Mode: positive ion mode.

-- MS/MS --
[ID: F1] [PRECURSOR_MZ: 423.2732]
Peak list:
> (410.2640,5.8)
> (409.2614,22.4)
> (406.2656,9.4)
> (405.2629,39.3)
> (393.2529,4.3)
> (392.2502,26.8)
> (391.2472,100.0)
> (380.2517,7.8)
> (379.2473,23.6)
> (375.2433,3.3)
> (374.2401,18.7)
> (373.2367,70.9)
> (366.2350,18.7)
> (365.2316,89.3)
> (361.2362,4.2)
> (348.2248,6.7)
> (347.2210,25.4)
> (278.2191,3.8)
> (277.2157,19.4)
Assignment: Best ion formula, uncertain: C24H39O6+. Possibly formed in the source. Estimated probability 0.79.
Peaks: 405.2629 = C24H37O5+; 391.2472 = C23H35O5+; 379.2473 = C22H35O5+; 373.2367 = C23H33O4+; 365.2316 = C21H33O5+; 347.2210 = C21H31O4+; 277.2157 = C18H29O2+

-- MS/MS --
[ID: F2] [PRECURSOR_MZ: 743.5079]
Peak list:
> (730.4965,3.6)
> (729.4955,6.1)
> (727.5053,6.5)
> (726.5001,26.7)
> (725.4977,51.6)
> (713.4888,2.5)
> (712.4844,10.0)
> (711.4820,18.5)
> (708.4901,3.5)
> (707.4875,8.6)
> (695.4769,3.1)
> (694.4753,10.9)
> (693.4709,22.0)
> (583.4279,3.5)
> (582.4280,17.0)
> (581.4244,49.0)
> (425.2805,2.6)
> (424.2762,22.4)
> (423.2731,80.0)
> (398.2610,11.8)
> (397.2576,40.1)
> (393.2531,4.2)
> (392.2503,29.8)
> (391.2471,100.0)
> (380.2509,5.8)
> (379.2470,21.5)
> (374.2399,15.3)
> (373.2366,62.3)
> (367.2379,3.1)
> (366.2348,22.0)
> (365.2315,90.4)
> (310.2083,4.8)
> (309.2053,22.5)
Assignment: Best ion formula, uncertain: C44H71O9+. This ion alone may not settle the call. Estimated probability 0.86.
Peaks: 729.4955 = C43H69O9+; 725.4977 = C44H69O8+; 711.4820 = C43H67O8+; 707.4875 = C44H67O7+; 693.4709 = C43H65O7+; 423.2731 = C24H39O6+; 397.2576 = C22H37O6+; 391.2471 = C23H35O5+; 379.2470 = C22H35O5+; 373.2366 = C23H33O4+; 365.2315 = C21H33O5+; 309.2053 = C18H29O4+

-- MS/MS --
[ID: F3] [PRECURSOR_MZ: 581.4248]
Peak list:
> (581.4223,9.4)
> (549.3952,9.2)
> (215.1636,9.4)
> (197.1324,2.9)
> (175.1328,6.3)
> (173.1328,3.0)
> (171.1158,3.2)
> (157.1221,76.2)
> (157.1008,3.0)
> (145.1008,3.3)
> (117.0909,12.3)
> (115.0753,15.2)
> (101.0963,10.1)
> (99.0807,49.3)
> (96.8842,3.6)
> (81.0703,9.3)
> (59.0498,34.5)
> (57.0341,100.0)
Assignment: C30H61O10+; most likely C30H60O10 as [M+H]+. No structure assigned. Class: Organooxygen compounds. Estimated probability 0.73. Collision energy 25.
Peaks: 581.4223 = C30H61O10+ (precursor); 215.1636 = C12H23O3+; 175.1328 = C9H19O3+; 157.1221 = C9H17O2+; 117.0909 = C6H13O2+; 115.0753 = C6H11O2+; 101.0963 = C6H13O+; 99.0807 = C6H11O+; 81.0703 = C6H9+; 59.0498 = C3H7O+; 57.0341 = C3H5O+
Ranked candidates: C=CCOCC(C)OCC(C)OCC(C)OCC(C)OCC(C)OCC(C)OCC(C)OCC(C)OCC(C)O as [M+H]+ (in silico) (9%); PPG (10), CC(O)COC(C)COC(C)COC(C)COC(C)COC(C)COC(C)COC(C)COC(C)COC(C)CO as [M+H-H2O]+ (9%); C=CCOC(C)COC(C)COC(C)COC(C)COC(C)COC(C)COC(C)COC(C)COC(C)CO as [M+H]+ (in silico) (5%); C=CCOCC(C)OCC(C)OCC(C)OCC(C)O as [2M+H]+ (5%); something else (72%)

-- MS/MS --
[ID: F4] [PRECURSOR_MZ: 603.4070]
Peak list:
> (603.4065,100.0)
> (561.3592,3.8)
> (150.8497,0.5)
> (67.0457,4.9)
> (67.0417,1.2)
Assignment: Composition C30H60NaO10+; not identified further. This ion alone may not settle the call. Collision energy 25.

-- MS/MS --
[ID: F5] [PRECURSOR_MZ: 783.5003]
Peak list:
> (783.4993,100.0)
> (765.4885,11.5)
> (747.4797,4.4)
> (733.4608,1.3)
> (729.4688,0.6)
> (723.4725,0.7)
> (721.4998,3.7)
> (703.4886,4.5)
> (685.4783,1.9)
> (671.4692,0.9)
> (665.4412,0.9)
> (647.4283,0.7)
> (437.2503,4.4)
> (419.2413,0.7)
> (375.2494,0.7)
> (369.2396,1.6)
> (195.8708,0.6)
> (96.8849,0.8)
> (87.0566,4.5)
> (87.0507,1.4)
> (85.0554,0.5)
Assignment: C44H72NaO10+; most likely C44H72O10 as [M+Na]+. No structure assigned. Collision energy 25.

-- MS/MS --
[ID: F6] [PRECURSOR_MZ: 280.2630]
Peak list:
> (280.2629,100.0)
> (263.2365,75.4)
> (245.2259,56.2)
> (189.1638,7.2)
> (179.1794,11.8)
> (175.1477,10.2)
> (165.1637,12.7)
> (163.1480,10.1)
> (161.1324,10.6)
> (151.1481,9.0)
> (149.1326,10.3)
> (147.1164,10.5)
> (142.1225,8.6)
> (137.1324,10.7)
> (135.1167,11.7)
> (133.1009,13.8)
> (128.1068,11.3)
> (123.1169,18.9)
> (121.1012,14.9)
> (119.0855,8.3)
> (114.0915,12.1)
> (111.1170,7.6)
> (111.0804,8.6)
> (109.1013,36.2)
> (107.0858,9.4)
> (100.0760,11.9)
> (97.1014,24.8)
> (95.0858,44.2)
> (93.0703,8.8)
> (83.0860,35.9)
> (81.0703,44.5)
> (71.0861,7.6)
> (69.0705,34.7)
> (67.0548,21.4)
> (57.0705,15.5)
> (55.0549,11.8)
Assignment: A weak lead: FA 18:2 amide, C18H33NO, [M+H]+. Estimated probability 0.58. Collision energy 25.
Peaks: 280.2629 = C18H34NO+ (precursor); 263.2365 = C18H31O+; 245.2259 = C18H29+; 179.1794 = C13H23+; 165.1637 = C12H21+; 163.1480 = C12H19+; 151.1481 = C11H19+; 149.1326 = C11H17+; 147.1164 = C11H15+; 142.1225 = C8H16NO+; 137.1324 = C10H17+; 135.1167 = C10H15+; 133.1009 = C10H13+; 128.1068 = C7H14NO+; 123.1169 = C9H15+; 121.1012 = C9H13+; 119.0855 = C9H11+; 114.0915 = C6H12NO+; 111.1170 = C8H15+; 111.0804 = C7H11O+; 109.1013 = C8H13+; 107.0858 = C8H11+; 100.0760 = C5H10NO+; 97.1014 = C7H13+; 95.0858 = C7H11+; 93.0703 = C7H9+; 83.0860 = C6H11+; 81.0703 = C6H9+; 71.0861 = C5H11+; 69.0705 = C5H9+; 67.0548 = C5H7+; 57.0705 = C4H9+; 55.0549 = C4H7+

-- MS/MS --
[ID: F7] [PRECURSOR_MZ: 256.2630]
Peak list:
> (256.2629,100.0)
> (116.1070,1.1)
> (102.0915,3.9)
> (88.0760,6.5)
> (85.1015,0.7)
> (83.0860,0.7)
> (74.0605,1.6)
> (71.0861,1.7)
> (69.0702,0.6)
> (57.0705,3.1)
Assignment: Likely Palmitamide, CCCCCCCCCCCCCCCC(N)=O or a close isomer (C16H33NO, [M+H]+). Estimated probability 0.88. Collision energy 25.
Peaks: 256.2629 = C16H34NO+ (precursor); 116.1070 = C6H14NO+; 102.0915 = C5H12NO+; 88.0760 = C4H10NO+; 85.1015 = C6H13+; 83.0860 = C6H11+; 74.0605 = C3H8NO+; 71.0861 = C5H11+; 69.0702 = C5H9+; 57.0705 = C4H9+
Ranked candidates for C16H33NO [M+H]+: Palmitamide, CCCCCCCCCCCCCCCC(N)=O (88%); something else (12%)

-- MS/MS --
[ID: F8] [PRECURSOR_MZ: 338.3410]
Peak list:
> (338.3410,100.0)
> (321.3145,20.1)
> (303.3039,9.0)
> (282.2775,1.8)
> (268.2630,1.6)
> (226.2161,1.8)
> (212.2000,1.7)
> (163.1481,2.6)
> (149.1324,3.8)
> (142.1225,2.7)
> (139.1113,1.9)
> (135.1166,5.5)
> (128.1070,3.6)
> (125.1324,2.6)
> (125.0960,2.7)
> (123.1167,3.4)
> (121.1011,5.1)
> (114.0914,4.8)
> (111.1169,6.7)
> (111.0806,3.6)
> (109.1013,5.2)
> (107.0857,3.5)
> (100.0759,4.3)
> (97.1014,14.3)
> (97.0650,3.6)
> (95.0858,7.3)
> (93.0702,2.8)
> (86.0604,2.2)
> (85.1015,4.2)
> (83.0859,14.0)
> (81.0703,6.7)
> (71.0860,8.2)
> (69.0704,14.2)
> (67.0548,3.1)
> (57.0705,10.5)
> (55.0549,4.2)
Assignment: C22H44NO+; most likely C22H43NO as [M+H]+. No structure assigned. Class: Fatty Acyls. Estimated probability 0.95. Collision energy 25.
Peaks: 338.3410 = C22H44NO+ (precursor); 321.3145 = C22H41O+; 303.3039 = C22H39+; 268.2630 = C17H34NO+; 226.2161 = C14H28NO+; 212.2000 = C13H26NO+; 163.1481 = C12H19+; 149.1324 = C11H17+; 142.1225 = C8H16NO+; 139.1113 = C9H15O+; 135.1166 = C10H15+; 128.1070 = C7H14NO+; 125.1324 = C9H17+; 125.0960 = C8H13O+; 123.1167 = C9H15+; 121.1011 = C9H13+; 114.0914 = C6H12NO+; 111.1169 = C8H15+; 111.0806 = C7H11O+; 109.1013 = C8H13+; 107.0857 = C8H11+; 100.0759 = C5H10NO+; 97.1014 = C7H13+; 97.0650 = C6H9O+; 95.0858 = C7H11+; 93.0702 = C7H9+; 86.0604 = C4H8NO+; 85.1015 = C6H13+; 83.0859 = C6H11+; 81.0703 = C6H9+; 71.0860 = C5H11+; 69.0704 = C5H9+; 67.0548 = C5H7+; 57.0705 = C4H9+; 55.0549 = C4H7+

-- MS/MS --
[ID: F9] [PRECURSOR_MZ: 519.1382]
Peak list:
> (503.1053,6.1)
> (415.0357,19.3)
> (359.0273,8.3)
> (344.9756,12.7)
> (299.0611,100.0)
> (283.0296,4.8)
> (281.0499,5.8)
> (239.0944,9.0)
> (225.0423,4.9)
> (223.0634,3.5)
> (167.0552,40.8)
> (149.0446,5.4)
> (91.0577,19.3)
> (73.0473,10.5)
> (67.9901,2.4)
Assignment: Likely siloxane background ion. Estimated probability 0.95. Collision energy 25.

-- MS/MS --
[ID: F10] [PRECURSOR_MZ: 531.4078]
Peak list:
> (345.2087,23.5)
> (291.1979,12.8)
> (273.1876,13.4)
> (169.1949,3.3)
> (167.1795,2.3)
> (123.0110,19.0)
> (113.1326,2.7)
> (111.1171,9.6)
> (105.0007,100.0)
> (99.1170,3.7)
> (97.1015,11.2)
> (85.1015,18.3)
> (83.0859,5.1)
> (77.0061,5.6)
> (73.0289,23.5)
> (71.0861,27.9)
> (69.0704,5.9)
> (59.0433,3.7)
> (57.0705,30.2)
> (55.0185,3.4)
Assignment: Likely CCCCCCCCCCCCOC(=O)CCSCCC(=O)OCCCCCCC(O)CCCCC or a close isomer (C30H58O5S, [M+H]+). Class: Carboxylic acids and derivatives. Estimated probability 0.86. Collision energy 25.
Peaks: 345.2087 = C18H33O4S+; 273.1876 = C15H29O2S+; 123.0110 = C3H7O3S+; 111.1171 = C8H15+; 105.0007 = C3H5O2S+; 97.1015 = C7H13+; 85.1015 = C6H13+; 83.0859 = C6H11+; 77.0061 = C2H5OS+; 73.0289 = C3H5O2+; 71.0861 = C5H11+; 69.0704 = C5H9+; 57.0705 = C4H9+
Ranked candidates for C30H58O5S [M+H]+: Didodecyl 3,3'-sulphinylbispropionate, CCCCCCCCCCCCOC(=O)CC[S+]([O-])CCC(=O)OCCCCCCCCCCCC (30%); CCCCCCCCCCCCOC(=O)CCSCCC(=O)OCCCCCCC(O)CCCCC (5%); CCCCCCCCCCCCOC(=O)CCSCC(O)C(=O)OCCCCCCCCCCCC (4%); CC(C)CCCCCCCCCOC(=O)CC[S+]([O-])CCC(=O)OCCCCCCCCCC(C)C (in silico) (3%); CCCCCCCCCCCCOC(=O)CCSCCC(=O)OCCCCCCCCCCCCO (in silico) (3%); something else (55%)

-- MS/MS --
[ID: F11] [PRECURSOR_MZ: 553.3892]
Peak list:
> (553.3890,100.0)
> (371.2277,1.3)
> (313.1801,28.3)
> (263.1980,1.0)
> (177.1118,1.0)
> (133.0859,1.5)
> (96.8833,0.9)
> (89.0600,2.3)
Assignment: Likely CCCCCCCCCCCCOC(=O)CCSCCC(=O)OCCCCCCC(O)CCCCC or a close isomer (C30H58O5S, [M+Na]+). This ion alone may not settle the call. Estimated probability 0.81. Collision energy 25.
Peaks: 553.3890 = C30H58NaO5S+ (precursor); 313.1801 = C15H30NaO3S+

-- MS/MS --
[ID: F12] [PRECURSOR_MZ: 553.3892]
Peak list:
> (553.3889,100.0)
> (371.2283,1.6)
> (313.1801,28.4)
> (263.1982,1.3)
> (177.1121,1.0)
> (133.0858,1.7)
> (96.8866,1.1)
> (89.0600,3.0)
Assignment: Likely CCCCCCCCCCCCOC(=O)CCSCCC(=O)OCCCCCCC(O)CCCCC or a close isomer (C30H58O5S, [M+Na]+). This ion alone may not settle the call. Estimated probability 0.81. Collision energy 25.
Peaks: 553.3889 = C30H58NaO5S+ (precursor); 313.1801 = C15H30NaO3S+; 263.1982 = C15H28NaO2+

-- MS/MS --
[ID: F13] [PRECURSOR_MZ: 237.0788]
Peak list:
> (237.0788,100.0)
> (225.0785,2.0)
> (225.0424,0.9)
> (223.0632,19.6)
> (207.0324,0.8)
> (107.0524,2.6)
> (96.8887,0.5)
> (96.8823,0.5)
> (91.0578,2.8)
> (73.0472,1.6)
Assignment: Likely siloxane background ion. Estimated probability 0.95. Collision energy 25.

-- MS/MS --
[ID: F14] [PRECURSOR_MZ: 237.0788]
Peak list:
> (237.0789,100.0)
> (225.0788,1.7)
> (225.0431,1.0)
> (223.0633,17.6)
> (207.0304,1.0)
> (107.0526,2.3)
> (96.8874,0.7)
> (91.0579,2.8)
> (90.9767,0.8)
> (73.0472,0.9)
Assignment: Likely siloxane background ion. Estimated probability 0.95. Collision energy 25.

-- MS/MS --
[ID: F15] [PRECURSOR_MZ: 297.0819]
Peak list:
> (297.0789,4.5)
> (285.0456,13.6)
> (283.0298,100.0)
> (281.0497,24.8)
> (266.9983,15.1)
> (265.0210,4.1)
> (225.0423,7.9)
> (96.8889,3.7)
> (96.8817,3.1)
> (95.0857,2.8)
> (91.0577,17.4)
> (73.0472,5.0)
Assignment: Probably not a sample metabolite as such: iron adduct ion, FeC10H25O4S+. Estimated probability 0.68. Collision energy 25.
